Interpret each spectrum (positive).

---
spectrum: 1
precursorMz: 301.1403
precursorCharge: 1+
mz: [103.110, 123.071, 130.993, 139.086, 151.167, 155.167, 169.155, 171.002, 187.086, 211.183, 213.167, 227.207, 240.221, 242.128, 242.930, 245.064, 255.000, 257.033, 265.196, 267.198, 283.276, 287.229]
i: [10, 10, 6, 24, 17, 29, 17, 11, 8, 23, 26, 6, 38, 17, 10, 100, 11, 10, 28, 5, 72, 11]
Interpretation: Ion formula C16H22NaO4+; adduct and structure open. Another ion of the same compound would help confirm this. Much of the strong signal is not assigned to this ion. Retention time: 30.1 min.

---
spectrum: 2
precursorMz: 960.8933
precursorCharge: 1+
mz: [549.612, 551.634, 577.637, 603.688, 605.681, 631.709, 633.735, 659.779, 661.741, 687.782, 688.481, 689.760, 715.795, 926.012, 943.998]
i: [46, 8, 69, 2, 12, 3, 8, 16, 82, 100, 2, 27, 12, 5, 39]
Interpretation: Ion formula C61H118NO6+; adduct and structure open. A better scan would help confirm this. Retention time: 30.1 min.

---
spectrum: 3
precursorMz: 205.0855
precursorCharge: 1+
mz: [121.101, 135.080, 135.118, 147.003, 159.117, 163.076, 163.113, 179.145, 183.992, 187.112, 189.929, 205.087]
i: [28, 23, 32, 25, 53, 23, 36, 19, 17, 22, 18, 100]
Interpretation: Tentative composition C12H13O3+. A better scan would help confirm this. Retention time: 30.1 min.

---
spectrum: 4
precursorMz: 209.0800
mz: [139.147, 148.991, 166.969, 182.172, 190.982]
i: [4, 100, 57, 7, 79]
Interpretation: Likely calcium adduct ion: CaC5H17N2O4+. A better scan would help confirm this. Estimated probability 0.73. Retention time: 30.1 min.

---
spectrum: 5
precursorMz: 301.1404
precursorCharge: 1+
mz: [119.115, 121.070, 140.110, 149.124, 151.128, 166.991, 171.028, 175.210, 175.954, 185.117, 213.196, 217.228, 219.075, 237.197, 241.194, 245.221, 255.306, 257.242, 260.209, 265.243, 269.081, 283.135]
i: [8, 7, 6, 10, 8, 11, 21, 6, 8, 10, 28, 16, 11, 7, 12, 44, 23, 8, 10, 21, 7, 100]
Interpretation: Ion formula C16H22NaO4+; adduct and structure open. Another ion of the same compound would help confirm this. Much of the strong signal is not assigned to this ion. Retention time: 30.3 min.

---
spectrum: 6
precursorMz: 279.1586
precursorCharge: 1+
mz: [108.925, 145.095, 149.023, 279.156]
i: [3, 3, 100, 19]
annotation: [null, null, "C8H5O3+", null]
Interpretation: Likely formula C16H22O4 ([M+H]+, ion C16H23O4+). Class: Benzene and substituted derivatives. Estimated probability 0.77. Retention time: 30.3 min.
Possible structures for C16H22O4 [M+H]+ (probability): Dibutyl phthalate, CCCCOC(=O)c1ccccc1C(=O)OCCCC: 0.27 | Octyl hydrogen phthalate, CCCCCCCCOC(=O)c1ccccc1C(=O)O: 0.07 | Diisobutyl phthalate, CC(C)COC(=O)c1ccccc1C(=O)OCC(C)C: 0.07 | something else: 0.59

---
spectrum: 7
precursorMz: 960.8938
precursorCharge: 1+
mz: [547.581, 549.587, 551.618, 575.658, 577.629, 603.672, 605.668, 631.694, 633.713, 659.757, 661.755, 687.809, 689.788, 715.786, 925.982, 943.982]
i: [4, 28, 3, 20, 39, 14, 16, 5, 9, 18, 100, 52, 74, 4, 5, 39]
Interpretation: Tentative composition C61H118NO6+. Retention time: 30.3 min.

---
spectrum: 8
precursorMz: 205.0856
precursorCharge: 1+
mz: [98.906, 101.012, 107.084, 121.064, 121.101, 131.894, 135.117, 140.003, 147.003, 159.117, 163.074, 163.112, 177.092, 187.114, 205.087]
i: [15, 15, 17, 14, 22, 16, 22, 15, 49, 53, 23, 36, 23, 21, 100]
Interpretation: Tentative composition C12H13O3+. A better scan would help confirm this. Retention time: 30.3 min.

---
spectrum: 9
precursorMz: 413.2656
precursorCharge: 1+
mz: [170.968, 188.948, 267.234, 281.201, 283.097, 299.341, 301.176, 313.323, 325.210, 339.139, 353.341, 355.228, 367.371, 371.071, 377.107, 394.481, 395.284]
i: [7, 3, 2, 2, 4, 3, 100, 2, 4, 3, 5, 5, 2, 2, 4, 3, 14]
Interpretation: Tentative composition C24H38NaO4+. A better scan would help confirm this. Retention time: 30.3 min.

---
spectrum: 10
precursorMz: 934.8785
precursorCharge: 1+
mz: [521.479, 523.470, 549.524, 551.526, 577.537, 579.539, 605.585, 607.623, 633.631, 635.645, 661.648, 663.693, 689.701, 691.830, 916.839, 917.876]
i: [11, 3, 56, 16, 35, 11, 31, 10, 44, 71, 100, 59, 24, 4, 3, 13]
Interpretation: Tentative composition C59H116NO6+. Retention time: 30.4 min.

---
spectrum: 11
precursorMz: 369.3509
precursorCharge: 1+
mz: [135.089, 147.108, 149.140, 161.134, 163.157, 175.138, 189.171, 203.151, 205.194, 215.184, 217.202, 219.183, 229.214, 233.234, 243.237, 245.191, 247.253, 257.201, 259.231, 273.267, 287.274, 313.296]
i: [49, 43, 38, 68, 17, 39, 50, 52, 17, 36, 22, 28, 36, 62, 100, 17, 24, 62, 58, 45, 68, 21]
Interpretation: Ion formula C27H45+; adduct and structure open. A better scan would help confirm this. Much of the strong signal is not assigned to this ion. Retention time: 30.4 min.

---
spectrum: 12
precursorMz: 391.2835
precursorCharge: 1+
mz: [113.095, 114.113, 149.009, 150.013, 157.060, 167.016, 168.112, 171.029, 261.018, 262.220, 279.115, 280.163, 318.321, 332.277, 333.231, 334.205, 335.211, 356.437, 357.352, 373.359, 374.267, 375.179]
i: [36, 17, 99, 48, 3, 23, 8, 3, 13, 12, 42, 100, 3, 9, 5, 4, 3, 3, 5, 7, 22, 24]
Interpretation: Tentative composition C24H39O4+. Much of the strong signal is not assigned to this ion. Retention time: 30.4 min.

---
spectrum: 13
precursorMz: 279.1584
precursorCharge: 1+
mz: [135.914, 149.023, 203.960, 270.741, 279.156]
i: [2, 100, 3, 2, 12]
annotation: [null, "C8H5O3+", null, null, "C16H23O4+ (precursor)"]
Interpretation: Likely formula C16H22O4 ([M+H]+, ion C16H23O4+). Estimated probability 0.77. Retention time: 30.5 min.
Possible structures for C16H22O4 [M+H]+ (probability): Dibutyl phthalate, CCCCOC(=O)c1ccccc1C(=O)OCCCC: 0.28 | Diisobutyl phthalate, CC(C)COC(=O)c1ccccc1C(=O)OCC(C)C: 0.07 | Octyl hydrogen phthalate, CCCCCCCCOC(=O)c1ccccc1C(=O)O: 0.07 | something else: 0.58

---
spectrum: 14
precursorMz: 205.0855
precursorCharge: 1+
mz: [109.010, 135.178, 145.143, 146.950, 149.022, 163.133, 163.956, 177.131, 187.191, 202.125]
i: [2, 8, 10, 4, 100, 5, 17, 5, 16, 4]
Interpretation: Ion formula C12H13O3+; adduct and structure open. A better scan would help confirm this. Retention time: 30.5 min.

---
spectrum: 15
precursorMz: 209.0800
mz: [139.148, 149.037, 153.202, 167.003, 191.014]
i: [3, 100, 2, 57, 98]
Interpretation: Ion formula C11H13O4+; adduct and structure open. A better scan would help confirm this. Much of the strong signal is not assigned to this ion. Retention time: 30.5 min.

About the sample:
Sample origin: Homo sapiens
MS platform: LTQ Orbitrap Velos
Study design: Human hepatocarcinoma cells (Huh7) were infected with Ebola virus or mock-treated and sampled over a 0-72 h time course for lipidomics. The design compares infected cells with time-matched mock controls.
Treatment: mock infection (no virus)
Method: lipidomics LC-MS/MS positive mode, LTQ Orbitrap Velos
Time: 72 h
Extract: chloroform/methanol lipid phase (MPLEx)
Material: hepatocarcinoma cell line cells
Data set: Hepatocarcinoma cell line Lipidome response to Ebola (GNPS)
